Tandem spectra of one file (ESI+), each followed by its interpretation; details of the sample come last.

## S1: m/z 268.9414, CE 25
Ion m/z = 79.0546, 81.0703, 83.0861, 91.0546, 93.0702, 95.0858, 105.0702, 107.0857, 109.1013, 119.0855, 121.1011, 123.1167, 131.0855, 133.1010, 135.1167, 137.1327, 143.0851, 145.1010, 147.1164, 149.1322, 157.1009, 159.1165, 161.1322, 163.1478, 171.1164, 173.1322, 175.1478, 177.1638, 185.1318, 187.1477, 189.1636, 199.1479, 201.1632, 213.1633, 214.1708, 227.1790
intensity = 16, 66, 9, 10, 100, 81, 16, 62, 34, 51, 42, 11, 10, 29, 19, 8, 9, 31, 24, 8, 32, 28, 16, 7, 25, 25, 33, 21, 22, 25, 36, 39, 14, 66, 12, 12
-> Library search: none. No confident formula. The spectrum may be mixed. Retention time: 13.6 min.

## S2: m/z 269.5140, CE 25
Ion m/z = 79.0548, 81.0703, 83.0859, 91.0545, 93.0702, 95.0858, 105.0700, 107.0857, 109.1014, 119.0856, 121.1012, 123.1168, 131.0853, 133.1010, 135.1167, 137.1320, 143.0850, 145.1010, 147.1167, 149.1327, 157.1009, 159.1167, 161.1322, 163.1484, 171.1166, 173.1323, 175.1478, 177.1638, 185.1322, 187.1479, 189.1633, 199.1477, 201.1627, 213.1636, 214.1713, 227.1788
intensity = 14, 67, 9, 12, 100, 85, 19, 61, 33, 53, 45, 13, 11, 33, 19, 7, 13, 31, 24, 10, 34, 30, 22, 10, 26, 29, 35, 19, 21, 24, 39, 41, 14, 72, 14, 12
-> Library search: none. No confident formula. The spectrum may be mixed. Retention time: 13.6 min.

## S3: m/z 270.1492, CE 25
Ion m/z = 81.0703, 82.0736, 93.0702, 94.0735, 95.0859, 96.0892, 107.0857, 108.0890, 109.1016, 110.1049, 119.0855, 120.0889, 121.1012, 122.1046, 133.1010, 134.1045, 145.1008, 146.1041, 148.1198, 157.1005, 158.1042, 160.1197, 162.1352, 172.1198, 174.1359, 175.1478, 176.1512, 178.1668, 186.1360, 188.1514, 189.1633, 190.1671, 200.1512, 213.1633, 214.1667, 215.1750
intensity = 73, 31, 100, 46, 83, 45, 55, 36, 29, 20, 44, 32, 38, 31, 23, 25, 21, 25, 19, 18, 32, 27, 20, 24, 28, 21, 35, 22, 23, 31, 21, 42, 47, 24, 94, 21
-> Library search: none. No confident formula. By mass alone: 145.1008 C11H13+, 133.1010 C10H13+, 121.1012 C9H13+, 119.0855 C9H11+, 109.1016 C8H13+, 107.0857 C8H11+, 95.0859 C7H11+, 93.0702 C7H9+, 81.0703 C6H9+. Retention time: 13.6 min.

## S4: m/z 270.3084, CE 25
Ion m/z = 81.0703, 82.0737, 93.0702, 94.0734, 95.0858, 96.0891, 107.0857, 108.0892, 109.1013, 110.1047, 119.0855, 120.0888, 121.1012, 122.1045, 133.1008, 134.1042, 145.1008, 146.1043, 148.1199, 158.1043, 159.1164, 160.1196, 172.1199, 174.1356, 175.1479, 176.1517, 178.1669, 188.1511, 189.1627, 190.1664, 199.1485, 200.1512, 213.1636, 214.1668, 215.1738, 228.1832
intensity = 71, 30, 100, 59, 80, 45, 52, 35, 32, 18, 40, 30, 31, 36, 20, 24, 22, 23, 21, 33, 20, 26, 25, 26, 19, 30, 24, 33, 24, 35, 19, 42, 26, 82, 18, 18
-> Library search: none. No confident formula. The spectrum may be mixed. Retention time: 13.6 min.

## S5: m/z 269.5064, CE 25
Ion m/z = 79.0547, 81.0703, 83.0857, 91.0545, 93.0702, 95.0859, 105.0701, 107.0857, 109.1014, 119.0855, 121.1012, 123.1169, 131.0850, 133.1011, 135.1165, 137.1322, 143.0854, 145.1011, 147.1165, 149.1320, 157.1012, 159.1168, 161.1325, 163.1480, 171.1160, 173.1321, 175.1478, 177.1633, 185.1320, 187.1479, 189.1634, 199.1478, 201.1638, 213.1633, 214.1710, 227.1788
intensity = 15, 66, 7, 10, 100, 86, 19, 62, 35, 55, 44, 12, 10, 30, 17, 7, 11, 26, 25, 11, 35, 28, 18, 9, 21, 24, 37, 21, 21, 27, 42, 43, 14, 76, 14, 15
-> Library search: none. No confident formula. The spectrum may be mixed. Retention time: 13.6 min.

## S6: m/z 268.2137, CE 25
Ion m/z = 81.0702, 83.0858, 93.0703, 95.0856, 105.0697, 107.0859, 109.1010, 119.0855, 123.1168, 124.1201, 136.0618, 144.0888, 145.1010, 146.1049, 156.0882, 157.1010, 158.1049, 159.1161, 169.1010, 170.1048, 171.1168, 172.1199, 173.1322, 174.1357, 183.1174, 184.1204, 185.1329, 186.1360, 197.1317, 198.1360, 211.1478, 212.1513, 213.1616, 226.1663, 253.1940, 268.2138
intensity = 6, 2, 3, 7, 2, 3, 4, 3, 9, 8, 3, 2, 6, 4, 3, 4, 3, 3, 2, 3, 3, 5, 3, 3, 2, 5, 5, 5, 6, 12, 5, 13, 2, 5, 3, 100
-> The ion is C20H27+. The selected precursor is its M+1 isotope peak. Retention time: 13.6 min.

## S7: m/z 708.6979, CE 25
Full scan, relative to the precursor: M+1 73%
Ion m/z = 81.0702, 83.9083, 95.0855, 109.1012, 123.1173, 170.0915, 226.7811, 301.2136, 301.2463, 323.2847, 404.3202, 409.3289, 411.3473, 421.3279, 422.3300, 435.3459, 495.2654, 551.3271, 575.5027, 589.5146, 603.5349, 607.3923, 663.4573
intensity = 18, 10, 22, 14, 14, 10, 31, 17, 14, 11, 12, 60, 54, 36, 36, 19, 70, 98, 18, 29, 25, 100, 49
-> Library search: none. No confident formula. By mass alone: 123.1173 C9H15+, 109.1012 C8H13+, 95.0855 C7H11+, 81.0702 C6H9+. Retention time: 13.6 min.

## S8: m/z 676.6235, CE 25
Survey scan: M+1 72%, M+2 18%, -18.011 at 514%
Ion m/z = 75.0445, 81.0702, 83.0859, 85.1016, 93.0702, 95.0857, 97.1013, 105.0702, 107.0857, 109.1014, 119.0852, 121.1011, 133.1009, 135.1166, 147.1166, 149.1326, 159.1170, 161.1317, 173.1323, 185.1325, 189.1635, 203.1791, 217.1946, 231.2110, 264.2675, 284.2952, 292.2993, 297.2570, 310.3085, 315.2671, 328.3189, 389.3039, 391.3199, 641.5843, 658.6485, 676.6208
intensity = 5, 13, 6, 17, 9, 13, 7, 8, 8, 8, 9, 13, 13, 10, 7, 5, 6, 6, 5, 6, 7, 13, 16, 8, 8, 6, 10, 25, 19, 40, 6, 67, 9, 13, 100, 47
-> Ion formula probably C43H82NO4+. Retention time: 13.7 min.

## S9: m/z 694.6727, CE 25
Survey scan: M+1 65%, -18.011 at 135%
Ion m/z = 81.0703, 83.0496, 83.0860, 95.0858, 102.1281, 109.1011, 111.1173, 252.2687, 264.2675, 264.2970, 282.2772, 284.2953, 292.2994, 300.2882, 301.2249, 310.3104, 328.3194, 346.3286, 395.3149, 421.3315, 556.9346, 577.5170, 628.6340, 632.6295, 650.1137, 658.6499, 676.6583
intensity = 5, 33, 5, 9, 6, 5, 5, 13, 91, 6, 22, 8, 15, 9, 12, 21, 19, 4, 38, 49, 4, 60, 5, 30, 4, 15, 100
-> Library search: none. No confident formula. By mass alone: 102.1281 C6H16N+, 95.0858 C7H11+, 83.0860 C6H11+, 83.0496 C5H7O+, 81.0703 C6H9+. Retention time: 13.7 min.

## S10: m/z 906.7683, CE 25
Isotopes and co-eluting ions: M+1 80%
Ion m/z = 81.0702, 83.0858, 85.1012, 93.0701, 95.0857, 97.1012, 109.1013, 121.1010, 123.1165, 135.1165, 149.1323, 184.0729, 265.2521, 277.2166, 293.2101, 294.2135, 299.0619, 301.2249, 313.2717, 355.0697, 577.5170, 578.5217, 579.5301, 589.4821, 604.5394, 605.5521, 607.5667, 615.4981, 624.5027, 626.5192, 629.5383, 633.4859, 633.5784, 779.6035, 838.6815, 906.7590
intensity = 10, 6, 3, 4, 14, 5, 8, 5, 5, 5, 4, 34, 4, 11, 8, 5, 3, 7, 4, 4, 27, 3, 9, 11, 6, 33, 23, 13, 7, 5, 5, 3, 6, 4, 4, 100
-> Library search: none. No confident formula. By mass alone: 149.1323 C11H17+, 135.1165 C10H15+, 123.1165 C9H15+, 121.1010 C9H13+, 109.1013 C8H13+, 97.1012 C7H13+, 95.0857 C7H11+, 93.0701 C7H9+, 85.1012 C6H13+, 83.0858 C6H11+, 81.0702 C6H9+. Retention time: 13.7 min.

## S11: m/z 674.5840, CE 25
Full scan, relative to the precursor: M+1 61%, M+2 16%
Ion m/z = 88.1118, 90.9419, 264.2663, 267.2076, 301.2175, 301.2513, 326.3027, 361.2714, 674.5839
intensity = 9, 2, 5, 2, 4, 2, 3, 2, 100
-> The ion is C41H81KNO3+. This ion alone may not settle the call. Retention time: 13.8 min.

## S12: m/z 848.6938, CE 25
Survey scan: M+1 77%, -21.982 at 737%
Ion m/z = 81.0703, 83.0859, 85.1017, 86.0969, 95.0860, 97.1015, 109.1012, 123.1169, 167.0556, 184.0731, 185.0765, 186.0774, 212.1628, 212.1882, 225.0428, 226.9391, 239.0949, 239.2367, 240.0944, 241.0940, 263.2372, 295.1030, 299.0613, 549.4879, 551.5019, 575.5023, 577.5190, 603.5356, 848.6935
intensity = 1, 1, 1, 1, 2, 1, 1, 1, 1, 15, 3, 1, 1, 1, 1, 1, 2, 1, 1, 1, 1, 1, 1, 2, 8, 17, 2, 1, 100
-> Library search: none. No confident formula. By mass alone: 123.1169 C9H15+, 109.1012 C8H13+, 95.0860 C7H11+, 83.0859 C6H11+, 81.0703 C6H9+. Retention time: 13.8 min.

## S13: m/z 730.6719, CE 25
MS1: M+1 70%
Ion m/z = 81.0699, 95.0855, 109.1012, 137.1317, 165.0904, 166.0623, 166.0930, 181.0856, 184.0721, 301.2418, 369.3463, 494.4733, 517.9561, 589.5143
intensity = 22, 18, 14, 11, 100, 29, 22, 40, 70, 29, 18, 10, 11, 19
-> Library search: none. No confident formula. By mass alone: 109.1012 C8H13+, 95.0855 C7H11+, 81.0699 C6H9+. Retention time: 13.9 min.

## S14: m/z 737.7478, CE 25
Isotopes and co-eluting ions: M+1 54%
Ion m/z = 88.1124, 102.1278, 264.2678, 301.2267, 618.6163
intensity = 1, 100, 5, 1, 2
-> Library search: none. Candidate ion formulas, none certain: C47H97N2O3+ 0.88. If right, neutral C47H96N2O3, [M+H]+. By mass alone: 102.1278 C6H16N+. Retention time: 13.9 min.

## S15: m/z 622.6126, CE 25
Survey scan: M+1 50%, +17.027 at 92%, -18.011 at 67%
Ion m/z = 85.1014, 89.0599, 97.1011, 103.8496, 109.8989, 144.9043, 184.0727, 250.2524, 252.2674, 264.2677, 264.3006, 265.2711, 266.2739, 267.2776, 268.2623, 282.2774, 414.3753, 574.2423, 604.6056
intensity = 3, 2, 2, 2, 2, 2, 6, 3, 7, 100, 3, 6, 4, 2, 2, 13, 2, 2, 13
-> The ion is C40H80NO3+. A better scan would help confirm this. Retention time: 14.0 min.

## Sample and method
Organism or sample type: Mus musculus
MS platform: Thermo Q Exactive Plus Orbitrap
Time: 3 h NAC
Material: liver
Genotype: wild type
Treatment: 24 h fasting then N-acetylcysteine
Method: positive mode, reversed phase C18
Sample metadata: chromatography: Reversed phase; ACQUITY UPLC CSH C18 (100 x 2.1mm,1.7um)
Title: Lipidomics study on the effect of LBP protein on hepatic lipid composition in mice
